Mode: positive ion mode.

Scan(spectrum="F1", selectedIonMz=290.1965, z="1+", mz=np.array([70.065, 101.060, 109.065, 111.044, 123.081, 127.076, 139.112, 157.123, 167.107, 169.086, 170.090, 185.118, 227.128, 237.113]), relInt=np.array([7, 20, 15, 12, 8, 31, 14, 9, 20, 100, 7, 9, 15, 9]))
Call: Ion formula probably C14H28NO5+. Much of the strong signal is not assigned to this ion. Observed at 1.9 min.

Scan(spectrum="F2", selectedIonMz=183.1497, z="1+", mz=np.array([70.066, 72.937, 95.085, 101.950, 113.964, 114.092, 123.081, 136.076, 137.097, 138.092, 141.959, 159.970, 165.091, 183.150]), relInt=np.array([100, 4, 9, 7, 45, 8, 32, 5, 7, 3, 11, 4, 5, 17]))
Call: Ion formula probably C10H19N2O+. Observed at 2.2 min.
Assigned peaks: 70.066 = C4H8N+ (loss of C6H11NO); 95.085 = C7H11+ (loss of C3H8N2O); 114.092 = C6H12NO+ (loss of C4H7N); 137.097 = C9H13O+ (loss of CH6N2); 183.150 = precursor
Structure candidates for C10H18N2O [M+H]+, most likely first: piperidin-1-yl(pyrrolidin-2-yl)methanone, O=C(C1CCCN1)N1CCCCC1, p=0.06; N-cyclopentylpyrrolidine-2-carboxamide, O=C(NC1CCCC1)C1CCCN1, p=0.05; something else, p=0.89

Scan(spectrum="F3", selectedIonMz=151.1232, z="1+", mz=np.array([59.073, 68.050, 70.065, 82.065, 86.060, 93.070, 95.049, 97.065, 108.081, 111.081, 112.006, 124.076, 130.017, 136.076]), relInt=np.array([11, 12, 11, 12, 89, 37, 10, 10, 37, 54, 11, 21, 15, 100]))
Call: Ion formula probably C9H15N2+. Much of the strong signal is not assigned to this ion. Observed at 1.8 min.

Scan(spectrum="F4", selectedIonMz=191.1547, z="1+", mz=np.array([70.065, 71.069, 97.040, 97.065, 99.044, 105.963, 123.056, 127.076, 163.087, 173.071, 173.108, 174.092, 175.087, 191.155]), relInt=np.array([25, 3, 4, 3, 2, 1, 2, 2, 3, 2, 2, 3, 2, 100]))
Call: C12H19N2+; most likely C12H18N2 as [M+H]+. No structure assigned. A better scan would help confirm this. Observed at 2.0 min.
Assigned peaks: 70.065 = C4H8N+ (loss of C8H11N); 191.155 = precursor

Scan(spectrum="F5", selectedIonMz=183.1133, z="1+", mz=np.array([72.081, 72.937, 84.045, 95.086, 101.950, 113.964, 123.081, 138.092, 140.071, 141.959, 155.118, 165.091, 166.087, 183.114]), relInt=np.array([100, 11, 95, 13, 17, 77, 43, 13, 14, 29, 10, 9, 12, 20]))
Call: Composition C9H15N2O2+; not identified further. A better scan would help confirm this. Observed at 2.0 min.
Assigned peaks: 72.081 = C4H10N+ (loss of C5H5NO2); 84.045 = C4H6NO+ (loss of C5H9NO); 95.086 = C7H11+ (loss of C2H4N2O2); 138.092 = C8H12NO+ (loss of CH3NO); 140.071 = C7H10NO2+ (loss of C2H5N); 155.118 = C8H15N2O+ (loss of CO); 166.087 = C9H12NO2+ (loss of NH3); 183.114 = precursor

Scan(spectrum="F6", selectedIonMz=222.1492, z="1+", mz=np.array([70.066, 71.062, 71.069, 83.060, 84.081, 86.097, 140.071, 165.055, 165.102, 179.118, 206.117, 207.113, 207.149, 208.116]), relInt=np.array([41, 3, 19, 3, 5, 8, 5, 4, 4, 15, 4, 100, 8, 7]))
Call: Composition C13H20NO2+; not identified further. A better scan would help confirm this. Much of the strong signal is not assigned to this ion. Observed at 2.0 min.

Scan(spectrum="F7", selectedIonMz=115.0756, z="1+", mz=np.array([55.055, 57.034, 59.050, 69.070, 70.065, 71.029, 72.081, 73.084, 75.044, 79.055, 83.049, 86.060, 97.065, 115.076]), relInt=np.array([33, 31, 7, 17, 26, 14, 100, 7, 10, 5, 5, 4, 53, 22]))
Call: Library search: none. No formula scored well. Neutral losses: H2O to 97.065, CH2O2 to 69.070, C2H4O2 to 55.055. Fragments with one fitting formula: 97.065 C6H9O+, 75.044 C3H7O2+, 70.065 C4H8N+, 69.070 C5H9+, 59.050 C3H7O+, 57.034 C3H5O+, 55.055 C4H7+. Observed at 1.9 min.

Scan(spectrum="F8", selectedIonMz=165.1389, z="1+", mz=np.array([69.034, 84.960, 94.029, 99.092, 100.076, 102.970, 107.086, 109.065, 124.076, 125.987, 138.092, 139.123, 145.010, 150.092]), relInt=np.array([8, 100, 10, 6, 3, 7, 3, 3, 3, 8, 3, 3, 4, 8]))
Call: Ion formula probably C10H17N2+. A better scan would help confirm this. Much of the strong signal is not assigned to this ion. Observed at 2.1 min.

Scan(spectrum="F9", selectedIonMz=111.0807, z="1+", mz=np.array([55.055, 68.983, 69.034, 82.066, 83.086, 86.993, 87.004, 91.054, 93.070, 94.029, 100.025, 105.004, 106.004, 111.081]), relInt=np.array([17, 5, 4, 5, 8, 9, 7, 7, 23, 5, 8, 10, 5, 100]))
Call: Composition C7H11O+; not identified further. Observed at 2.0 min.

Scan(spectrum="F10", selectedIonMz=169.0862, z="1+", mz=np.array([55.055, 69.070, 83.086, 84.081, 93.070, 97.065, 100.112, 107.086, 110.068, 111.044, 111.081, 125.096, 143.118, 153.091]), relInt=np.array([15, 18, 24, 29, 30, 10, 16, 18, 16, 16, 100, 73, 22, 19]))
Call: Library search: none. No formula scored well. Neutral losses: CO2 to 125.096, C3H2O3 to 83.086. Fragments with one fitting formula: 125.096 C8H13O+, 111.081 C7H11O+, 111.044 C6H7O2+, 107.086 C8H11+, 97.065 C6H9O+, 93.070 C7H9+, 83.086 C6H11+, 69.070 C5H9+, 55.055 C4H7+. Observed at 1.9 min.

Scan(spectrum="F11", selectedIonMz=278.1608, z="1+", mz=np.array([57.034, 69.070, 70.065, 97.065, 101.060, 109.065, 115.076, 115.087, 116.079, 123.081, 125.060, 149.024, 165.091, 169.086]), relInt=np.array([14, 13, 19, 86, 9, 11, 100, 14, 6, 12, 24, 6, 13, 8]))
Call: C12H24NO6+; most likely C12H20O6 as [M+NH4]+. No structure assigned. Observed at 1.9 min.
Assigned peaks: 57.034 = C3H5O+; 69.070 = C5H9+; 97.065 = C6H9O+ (loss of C6H15NO5); 101.060 = C5H9O2+ (loss of C7H15NO4); 109.065 = C7H9O+ (loss of C5H15NO5); 115.076 = C6H11O2+ (loss of C6H13NO4); 125.060 = C7H9O2+ (loss of C5H15NO4); 149.024 = C8H5O3+ (loss of C4H19NO3); 165.091 = C10H13O2+ (loss of C2H11NO4); 169.086 = C9H13O3+ (loss of C3H11NO3)

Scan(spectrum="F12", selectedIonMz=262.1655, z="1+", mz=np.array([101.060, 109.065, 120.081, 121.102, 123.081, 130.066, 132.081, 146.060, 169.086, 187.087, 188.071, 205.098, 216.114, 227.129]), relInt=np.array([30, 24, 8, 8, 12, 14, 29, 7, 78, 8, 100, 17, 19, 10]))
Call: Ion formula probably C12H24NO5+. Observed at 1.7 min.
Assigned peaks: 101.060 = C5H9O2+ (loss of C7H15NO3); 109.065 = C7H9O+ (loss of C5H15NO4); 121.102 = C9H13+ (loss of C3H11NO5); 169.086 = C9H13O3+ (loss of C3H11NO2); 227.129 = C12H19O4+ (loss of H2O + NH3)

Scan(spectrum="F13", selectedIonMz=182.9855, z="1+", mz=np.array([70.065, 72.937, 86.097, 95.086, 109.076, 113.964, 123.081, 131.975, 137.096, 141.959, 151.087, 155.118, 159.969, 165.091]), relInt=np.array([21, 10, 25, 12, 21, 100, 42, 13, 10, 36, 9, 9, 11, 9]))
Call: Likely iron adduct ion: FeC5H7N2O2+. Observed at 1.8 min.

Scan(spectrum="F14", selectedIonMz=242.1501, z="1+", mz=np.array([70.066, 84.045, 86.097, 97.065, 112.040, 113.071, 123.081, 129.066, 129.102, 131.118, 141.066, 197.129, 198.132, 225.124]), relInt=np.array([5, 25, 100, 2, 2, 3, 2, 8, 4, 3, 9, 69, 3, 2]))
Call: Tentatively CC(C)CC1NC(=O)C(CCC(N)=O)NC1=O or a related isomer (C11H19N3O3, [M+H]+). Class: Carboxylic acids and derivatives. Observed at 1.9 min.
Assigned peaks: 70.066 = C4H8N+ (loss of C7H12N2O3); 84.045 = C4H6NO+ (loss of C7H14N2O2); 86.097 = C5H12N+ (loss of C6H8N2O3); 129.066 = C5H9N2O2+ (loss of C6H11NO); 129.102 = C6H13N2O+ (loss of C5H7NO2); 141.066 = C6H9N2O2+ (loss of C5H11NO); 197.129 = C10H17N2O2+ (loss of CH3NO)
Structure candidates for C11H19N3O3 [M+H]+, most likely first: CC(C)CC1NC(=O)C(CCC(N)=O)NC1=O, p=0.51; CC(C)CC(NC(=O)C1CCC(=O)N1)C(N)=O, p=0.14; something else, p=0.35

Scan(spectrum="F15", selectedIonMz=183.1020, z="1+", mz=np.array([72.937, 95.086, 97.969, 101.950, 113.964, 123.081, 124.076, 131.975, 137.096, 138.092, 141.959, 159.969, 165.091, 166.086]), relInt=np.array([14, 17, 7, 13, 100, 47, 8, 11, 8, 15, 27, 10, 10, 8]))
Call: C10H15O3+; most likely C10H14O3 as [M+H]+. No structure assigned. Much of the strong signal is not assigned to this ion. Observed at 1.9 min.

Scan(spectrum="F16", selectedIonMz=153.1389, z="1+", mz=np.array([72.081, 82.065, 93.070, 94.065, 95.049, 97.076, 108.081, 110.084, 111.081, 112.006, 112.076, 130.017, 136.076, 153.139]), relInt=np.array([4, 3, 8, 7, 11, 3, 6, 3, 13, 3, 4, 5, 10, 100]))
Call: Composition C9H17N2+; not identified further. Observed at 1.7 min.

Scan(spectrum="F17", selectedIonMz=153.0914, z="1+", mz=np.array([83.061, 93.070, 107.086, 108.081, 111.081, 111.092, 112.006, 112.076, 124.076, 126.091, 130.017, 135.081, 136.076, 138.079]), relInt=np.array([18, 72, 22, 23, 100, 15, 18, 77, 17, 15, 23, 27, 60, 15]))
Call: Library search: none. No formula scored well. Neutral losses: H2O to 135.081, C2H2O to 111.081, CH2O2 to 107.086, C2H4O2 to 93.070. Fragments with one fitting formula: 135.081 C9H11O+, 124.076 C7H10NO+, 112.076 C6H10NO+, 111.092 C6H11N2+, 111.081 C7H11O+, 108.081 C7H10N+, 107.086 C8H11+, 93.070 C7H9+, 83.061 C4H7N2+. Observed at 2.1 min.

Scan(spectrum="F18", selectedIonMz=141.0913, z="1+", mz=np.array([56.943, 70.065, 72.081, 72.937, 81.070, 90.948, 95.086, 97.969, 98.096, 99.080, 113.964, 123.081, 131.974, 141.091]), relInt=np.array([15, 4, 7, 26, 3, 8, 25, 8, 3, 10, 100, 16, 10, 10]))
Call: C8H13O2+; most likely C8H12O2 as [M+H]+. No structure assigned. Much of the strong signal is not assigned to this ion. Observed at 1.8 min.

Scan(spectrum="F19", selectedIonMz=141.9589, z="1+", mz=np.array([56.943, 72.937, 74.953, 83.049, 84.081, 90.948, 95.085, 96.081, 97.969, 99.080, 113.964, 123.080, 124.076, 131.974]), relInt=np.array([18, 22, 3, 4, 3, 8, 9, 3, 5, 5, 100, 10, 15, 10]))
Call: Likely iron adduct ion: FeC3H4NO2+. Observed at 1.8 min.

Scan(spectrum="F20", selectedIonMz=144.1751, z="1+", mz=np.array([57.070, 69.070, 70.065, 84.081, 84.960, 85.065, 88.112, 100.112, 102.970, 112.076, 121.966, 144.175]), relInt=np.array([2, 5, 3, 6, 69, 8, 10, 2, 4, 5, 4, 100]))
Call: Ion formula probably C9H22N+. Observed at 1.9 min.

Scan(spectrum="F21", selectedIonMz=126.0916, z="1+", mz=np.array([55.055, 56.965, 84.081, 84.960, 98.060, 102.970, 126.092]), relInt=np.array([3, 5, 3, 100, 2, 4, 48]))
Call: Ion formula probably C7H12NO+. A better scan would help confirm this. Much of the strong signal is not assigned to this ion. Observed at 1.8 min.

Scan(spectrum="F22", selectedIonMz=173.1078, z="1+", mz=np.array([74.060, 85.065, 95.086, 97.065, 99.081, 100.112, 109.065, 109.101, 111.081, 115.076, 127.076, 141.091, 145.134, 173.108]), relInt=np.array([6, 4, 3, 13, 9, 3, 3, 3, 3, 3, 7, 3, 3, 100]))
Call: Composition C11H13N2+; not identified further. A better scan would help confirm this. Observed at 2.1 min.

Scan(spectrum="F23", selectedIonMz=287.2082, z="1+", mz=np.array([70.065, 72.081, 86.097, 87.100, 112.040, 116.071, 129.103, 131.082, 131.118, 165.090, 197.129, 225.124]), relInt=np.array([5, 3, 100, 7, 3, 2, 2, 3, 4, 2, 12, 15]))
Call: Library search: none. Ranked ion formulas (unconfirmed): C13H27N4O3+ (score 0.31, explains 76%). Fragments with one fitting formula: 86.097 C5H12N+, 70.065 C4H8N+. Observed at 1.9 min.

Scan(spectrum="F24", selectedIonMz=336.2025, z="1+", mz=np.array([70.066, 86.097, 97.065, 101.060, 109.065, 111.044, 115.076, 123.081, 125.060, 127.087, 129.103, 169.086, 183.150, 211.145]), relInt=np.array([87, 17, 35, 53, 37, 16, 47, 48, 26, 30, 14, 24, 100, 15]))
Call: Composition C15H30NO7+; not identified further. A better scan would help confirm this. Observed at 2.2 min.
Assigned peaks: 97.065 = C6H9O+; 101.060 = C5H9O2+; 109.065 = C7H9O+; 111.044 = C6H7O2+; 115.076 = C6H11O2+; 125.060 = C7H9O2+; 169.086 = C9H13O3+ (loss of C6H17NO4)

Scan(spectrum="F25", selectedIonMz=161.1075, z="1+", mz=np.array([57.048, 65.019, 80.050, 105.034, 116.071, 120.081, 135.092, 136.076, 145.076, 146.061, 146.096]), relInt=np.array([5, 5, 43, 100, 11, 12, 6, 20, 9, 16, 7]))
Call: Ion formula probably C10H13N2+. Much of the strong signal is not assigned to this ion. Observed at 1.7 min.

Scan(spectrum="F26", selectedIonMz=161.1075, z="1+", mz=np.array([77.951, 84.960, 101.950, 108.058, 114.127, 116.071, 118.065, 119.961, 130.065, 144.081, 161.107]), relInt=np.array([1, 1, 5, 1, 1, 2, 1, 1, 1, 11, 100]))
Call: Composition C10H13N2+; not identified further. A better scan would help confirm this. Observed at 2.0 min.
Assigned peaks: 118.065 = C8H8N+ (loss of C2H5N); 130.065 = C9H8N+ (loss of CH5N); 144.081 = C10H10N+ (loss of NH3); 161.107 = precursor
Structure candidates for C10H12N2 [M+H]+, most likely first: 1-methyl-3,4-dihydroisoquinolin-6-amine, CC1=NCCc2cc(N)ccc21, p=0.19; 2,5,6-Trimethylbenzimidazole, Cc1nc2cc(C)c(C)cc2[nH]1, p=0.03; something else, p=0.78

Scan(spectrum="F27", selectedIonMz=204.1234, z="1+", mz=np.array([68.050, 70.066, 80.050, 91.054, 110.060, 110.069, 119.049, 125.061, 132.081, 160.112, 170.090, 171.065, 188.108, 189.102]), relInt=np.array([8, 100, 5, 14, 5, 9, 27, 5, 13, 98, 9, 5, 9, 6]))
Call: Composition C9H18NO4+; not identified further. A better scan would help confirm this. Observed at 1.9 min.
Assigned peaks: 91.054 = C7H7+ (loss of C2H11NO4); 119.049 = C8H7O+ (loss of CH11NO3); 125.061 = C7H9O2+ (loss of C2H9NO2)

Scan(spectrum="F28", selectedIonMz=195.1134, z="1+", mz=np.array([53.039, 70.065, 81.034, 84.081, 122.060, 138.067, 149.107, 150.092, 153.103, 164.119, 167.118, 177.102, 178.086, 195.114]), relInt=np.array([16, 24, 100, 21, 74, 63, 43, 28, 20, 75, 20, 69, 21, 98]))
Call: C10H15N2O2+; most likely C10H14N2O2 as [M+H]+. No structure assigned. Observed at 2.0 min.
Assigned peaks: 53.039 = C4H5+ (loss of C6H10N2O2); 70.065 = C4H8N+ (loss of C6H7NO2); 81.034 = C5H5O+ (loss of C5H10N2O); 84.081 = C5H10N+ (loss of C5H5NO2); 122.060 = C7H8NO+ (loss of C3H7NO); 149.107 = C9H13N2+ (loss of CH2O2); 150.092 = C9H12NO+ (loss of CH3NO); 153.103 = C8H13N2O+ (loss of C2H2O); 167.118 = C9H15N2O+ (loss of CO); 177.102 = C10H13N2O+ (loss of H2O); 178.086 = C10H12NO2+ (loss of NH3); 195.114 = precursor

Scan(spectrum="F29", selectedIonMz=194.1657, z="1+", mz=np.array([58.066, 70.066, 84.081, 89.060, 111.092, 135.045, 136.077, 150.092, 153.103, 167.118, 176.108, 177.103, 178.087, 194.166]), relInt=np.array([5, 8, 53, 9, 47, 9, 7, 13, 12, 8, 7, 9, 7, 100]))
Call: Ion formula probably C11H20N3+. Observed at 1.9 min.
Assigned peaks: 58.066 = C3H8N+ (loss of C8H12N2); 70.066 = C4H8N+ (loss of C7H12N2); 84.081 = C5H10N+ (loss of C6H10N2); 111.092 = C6H11N2+ (loss of C5H9N); 194.166 = precursor

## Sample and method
Organism: Homo sapiens
Acquired on: Q Exactive
Preparation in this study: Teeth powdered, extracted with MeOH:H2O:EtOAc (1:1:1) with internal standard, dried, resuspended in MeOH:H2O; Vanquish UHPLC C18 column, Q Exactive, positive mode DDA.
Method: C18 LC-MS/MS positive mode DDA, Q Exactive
Treatment: peroxymonosulfate bleaching
Material: tooth crown (enamel and dentin)
Project: phase 3 300 human teeth samples
Tags: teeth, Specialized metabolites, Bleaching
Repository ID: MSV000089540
